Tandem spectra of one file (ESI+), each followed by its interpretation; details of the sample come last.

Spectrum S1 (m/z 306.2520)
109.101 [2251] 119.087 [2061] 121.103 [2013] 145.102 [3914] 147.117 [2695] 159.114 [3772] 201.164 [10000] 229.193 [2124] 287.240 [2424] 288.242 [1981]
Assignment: Mass differences fit H2O to 288.242. By mass alone: 147.117 C11H15+, 109.101 C8H13+. No formula scored well. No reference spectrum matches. Observed at 9.9 min.

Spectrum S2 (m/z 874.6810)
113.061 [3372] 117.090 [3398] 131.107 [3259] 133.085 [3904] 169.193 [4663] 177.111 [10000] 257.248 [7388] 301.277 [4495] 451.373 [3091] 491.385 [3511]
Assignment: By mass alone: 169.193 C12H25+, 131.107 C7H15O2+, 113.061 C6H9O2+. No formula scored well. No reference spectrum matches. Observed at 12.1 min.

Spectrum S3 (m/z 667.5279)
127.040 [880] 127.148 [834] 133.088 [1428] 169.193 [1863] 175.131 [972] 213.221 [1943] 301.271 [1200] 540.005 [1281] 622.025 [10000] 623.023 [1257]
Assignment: By mass alone: 127.148 C9H19+. No formula scored well. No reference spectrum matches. Observed at 12.1 min.

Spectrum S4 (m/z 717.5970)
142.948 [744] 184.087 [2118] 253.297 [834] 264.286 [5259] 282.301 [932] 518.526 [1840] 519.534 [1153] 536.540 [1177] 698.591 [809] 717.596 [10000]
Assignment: Tentative composition C40H81N2O8+. This ion alone may not settle the call. Observed at 12.9 min.

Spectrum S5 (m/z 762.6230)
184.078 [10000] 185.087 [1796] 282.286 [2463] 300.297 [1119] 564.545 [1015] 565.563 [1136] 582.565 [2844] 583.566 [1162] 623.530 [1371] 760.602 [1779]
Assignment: Tentative composition C46H84NO7+. Some main peaks are unassigned, so the spectrum may be mixed. Observed at 13.1 min.

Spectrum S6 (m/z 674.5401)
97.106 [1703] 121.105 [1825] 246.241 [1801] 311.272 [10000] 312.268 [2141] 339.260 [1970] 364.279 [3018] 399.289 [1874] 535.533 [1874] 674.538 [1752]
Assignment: No formula scored well. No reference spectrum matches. Observed at 13.5 min.

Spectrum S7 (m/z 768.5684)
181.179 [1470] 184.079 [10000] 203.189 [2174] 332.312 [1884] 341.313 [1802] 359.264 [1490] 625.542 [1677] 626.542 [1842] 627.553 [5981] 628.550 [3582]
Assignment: Mass differences fit C2H8NO4P to 627.553. No formula scored well. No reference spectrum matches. Observed at 13.7 min.

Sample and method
Organism or sample type: Homo sapiens
Instrument: maXis
Material: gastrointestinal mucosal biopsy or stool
Method: aqueous extract, maXis
Study: Human dataset
